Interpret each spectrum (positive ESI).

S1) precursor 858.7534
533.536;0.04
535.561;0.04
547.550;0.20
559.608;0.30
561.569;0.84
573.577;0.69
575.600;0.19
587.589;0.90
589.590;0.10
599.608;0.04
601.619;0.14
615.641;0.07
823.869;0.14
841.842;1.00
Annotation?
Ion formula probably C54H100NO6+. RT = 27.1 min

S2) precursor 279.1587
149.024;1.00 [C8H5O3+ (C8H18O lost)]
279.155;0.05
What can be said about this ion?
Ion C16H23O4+, likely [M+H]+ of C16H22O4; structure open. Likely class: Benzene and substituted derivatives. Confidence 0.79. RT = 27.0 min.
Possible structures for C16H22O4 [M+H]+ (probability): Dibutyl phthalate, CCCCOC(=O)c1ccccc1C(=O)OCCCC 0.27 | Diisobutyl phthalate, CC(C)COC(=O)c1ccccc1C(=O)OCC(C)C 0.07 | Octyl hydrogen phthalate, CCCCCCCCOC(=O)c1ccccc1C(=O)O 0.07 | none of these 0.59

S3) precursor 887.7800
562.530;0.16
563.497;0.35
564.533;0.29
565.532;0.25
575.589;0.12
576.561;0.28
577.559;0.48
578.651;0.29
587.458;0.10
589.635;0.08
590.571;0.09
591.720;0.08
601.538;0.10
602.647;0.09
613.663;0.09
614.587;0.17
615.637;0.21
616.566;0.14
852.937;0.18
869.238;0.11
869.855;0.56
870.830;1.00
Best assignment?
Ion formula probably C55H103N2O6+. This ion alone may not settle the call. RT = 27.4 min

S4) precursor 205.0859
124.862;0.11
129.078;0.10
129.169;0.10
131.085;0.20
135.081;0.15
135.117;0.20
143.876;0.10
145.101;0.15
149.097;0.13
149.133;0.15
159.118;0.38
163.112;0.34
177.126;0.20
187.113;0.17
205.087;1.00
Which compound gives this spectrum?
Ion formula probably C12H13O3+. This scan alone may not settle the call. RT = 26.1 min

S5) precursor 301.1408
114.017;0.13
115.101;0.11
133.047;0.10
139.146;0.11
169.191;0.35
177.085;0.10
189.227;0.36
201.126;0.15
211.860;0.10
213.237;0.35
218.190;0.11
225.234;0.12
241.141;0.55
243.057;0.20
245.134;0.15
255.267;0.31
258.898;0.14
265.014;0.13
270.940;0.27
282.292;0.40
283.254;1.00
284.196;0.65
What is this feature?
Ion formula probably C16H22NaO4+. This scan alone may not settle the call. Much of the strong signal is not assigned to this ion. RT = 26.4 min

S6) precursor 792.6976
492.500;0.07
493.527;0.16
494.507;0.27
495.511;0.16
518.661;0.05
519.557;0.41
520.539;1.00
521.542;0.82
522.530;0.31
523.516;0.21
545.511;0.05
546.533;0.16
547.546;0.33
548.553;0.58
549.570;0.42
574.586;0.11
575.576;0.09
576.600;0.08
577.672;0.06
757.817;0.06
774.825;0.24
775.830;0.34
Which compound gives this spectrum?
Ion formula probably C49H92NO6+. What was isolated is the M+2 isotope of that ion. RT = 26.3 min

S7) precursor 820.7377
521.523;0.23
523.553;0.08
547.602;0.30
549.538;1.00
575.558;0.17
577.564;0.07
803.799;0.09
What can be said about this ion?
Ion formula probably C51H98NO6+. This scan alone may not settle the call. RT = 27.3 min

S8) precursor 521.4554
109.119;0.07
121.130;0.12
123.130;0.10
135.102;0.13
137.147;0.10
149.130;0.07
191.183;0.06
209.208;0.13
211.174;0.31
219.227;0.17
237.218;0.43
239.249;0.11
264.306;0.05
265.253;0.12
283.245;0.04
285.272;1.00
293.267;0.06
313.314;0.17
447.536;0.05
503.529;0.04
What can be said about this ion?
Ion formula probably C33H61O4+. This scan alone may not settle the call. Much of the strong signal is not assigned to this ion. RT = 27.3 min

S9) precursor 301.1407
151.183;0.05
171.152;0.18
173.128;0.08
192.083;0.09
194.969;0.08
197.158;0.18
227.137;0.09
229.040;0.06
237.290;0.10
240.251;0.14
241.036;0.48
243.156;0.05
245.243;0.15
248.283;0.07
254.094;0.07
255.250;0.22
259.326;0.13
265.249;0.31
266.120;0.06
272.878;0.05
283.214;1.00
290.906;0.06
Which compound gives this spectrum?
Composition C16H22NaO4+; not identified further. This ion alone may not settle the call. Much of the strong signal is not assigned to this ion. RT = 26.1 min

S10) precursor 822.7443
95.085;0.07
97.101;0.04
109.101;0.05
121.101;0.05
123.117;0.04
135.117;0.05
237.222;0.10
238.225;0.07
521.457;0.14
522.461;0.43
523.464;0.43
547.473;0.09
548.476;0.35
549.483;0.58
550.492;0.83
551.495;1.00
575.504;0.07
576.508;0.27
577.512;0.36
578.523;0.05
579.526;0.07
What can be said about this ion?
Ion formula probably C51H98NO6+. What was isolated is the M+2 isotope of that ion. RT = 27.2 min

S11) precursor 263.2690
104.992;0.09
132.139;1.00 [C7H18NO+ (C7H17NO lost)]
245.153;0.05
245.227;0.05
Identity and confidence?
Ion formula probably C14H35N2O2+. Confidence 0.74. RT = 26.0 min

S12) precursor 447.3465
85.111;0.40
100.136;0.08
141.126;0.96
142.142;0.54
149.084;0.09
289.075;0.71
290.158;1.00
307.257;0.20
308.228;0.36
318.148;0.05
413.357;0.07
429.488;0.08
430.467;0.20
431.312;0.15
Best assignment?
Ion formula probably C28H47O4+. This scan alone may not settle the call. Much of the strong signal is not assigned to this ion. RT = 26.5 min

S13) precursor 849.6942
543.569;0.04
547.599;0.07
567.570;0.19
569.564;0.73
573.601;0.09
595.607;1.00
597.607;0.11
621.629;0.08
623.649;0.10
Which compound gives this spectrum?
Ion formula probably C53H94NaO6+. This scan alone may not settle the call. RT = 26.9 min

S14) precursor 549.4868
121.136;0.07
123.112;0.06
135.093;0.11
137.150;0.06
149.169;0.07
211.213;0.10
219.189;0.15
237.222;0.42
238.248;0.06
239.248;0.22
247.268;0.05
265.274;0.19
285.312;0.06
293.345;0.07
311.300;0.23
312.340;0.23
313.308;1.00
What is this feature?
Composition C35H65O4+; not identified further. This scan alone may not settle the call. RT = 27.4 min

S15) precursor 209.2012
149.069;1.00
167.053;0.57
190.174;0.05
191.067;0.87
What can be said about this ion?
Composition C13H25N2+; not identified further. This scan alone may not settle the call. Much of the strong signal is not assigned to this ion. RT = 26.0 min

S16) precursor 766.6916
467.487;0.13
493.558;0.43
495.502;0.60
521.531;1.00 [C35H69O2+]
523.521;0.21
549.543;0.35
749.755;0.11
Best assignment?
Ion formula probably C47H92NO6+. This scan alone may not settle the call. Confidence 0.79. RT = 26.7 min

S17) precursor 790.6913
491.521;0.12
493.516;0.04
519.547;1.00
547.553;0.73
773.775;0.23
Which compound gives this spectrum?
Ion formula probably C49H92NO6+. This scan alone may not settle the call. RT = 26.1 min

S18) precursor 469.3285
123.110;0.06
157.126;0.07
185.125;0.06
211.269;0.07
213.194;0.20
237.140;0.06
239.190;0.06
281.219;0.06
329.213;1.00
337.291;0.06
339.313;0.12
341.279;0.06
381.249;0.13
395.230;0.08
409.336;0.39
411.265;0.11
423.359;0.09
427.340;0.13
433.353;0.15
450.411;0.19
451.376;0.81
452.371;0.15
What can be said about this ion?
Ion formula probably C28H46NaO4+. This ion alone may not settle the call. RT = 26.4 min

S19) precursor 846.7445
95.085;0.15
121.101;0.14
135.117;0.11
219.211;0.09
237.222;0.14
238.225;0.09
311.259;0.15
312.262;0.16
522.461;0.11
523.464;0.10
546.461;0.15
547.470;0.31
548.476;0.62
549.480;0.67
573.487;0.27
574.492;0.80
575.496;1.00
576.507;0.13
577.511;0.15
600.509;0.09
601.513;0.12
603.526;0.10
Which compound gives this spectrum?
Ion formula probably C53H98NO6+. What was isolated is the M+2 isotope of that ion. RT = 27.0 min

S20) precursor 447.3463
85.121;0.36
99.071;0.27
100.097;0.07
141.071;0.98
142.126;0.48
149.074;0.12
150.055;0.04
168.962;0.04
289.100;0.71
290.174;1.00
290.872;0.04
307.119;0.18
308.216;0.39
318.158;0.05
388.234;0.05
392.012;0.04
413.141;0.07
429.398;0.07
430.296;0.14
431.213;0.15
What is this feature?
Ion formula probably C28H47O4+. Much of the strong signal is not assigned to this ion. RT = 26.1 min

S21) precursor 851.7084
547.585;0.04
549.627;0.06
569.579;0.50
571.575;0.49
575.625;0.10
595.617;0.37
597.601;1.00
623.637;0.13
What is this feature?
Composition C53H96NaO6+; not identified further. This scan alone may not settle the call. RT = 27.4 min

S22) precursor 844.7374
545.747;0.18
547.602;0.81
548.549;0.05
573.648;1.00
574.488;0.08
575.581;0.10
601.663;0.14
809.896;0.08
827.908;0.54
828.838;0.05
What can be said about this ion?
Ion formula probably C53H98NO6+. RT = 26.8 min

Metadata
Organism: Homo sapiens
Instrument: LTQ Orbitrap Velos
Run details: time: 24 h; treatment: Ebola virus infection; material: hepatocarcinoma cell line cells; extract: chloroform/methanol lipid phase (MPLEx); method: lipidomics LC-MS/MS positive mode, LTQ Orbitrap Velos
Title: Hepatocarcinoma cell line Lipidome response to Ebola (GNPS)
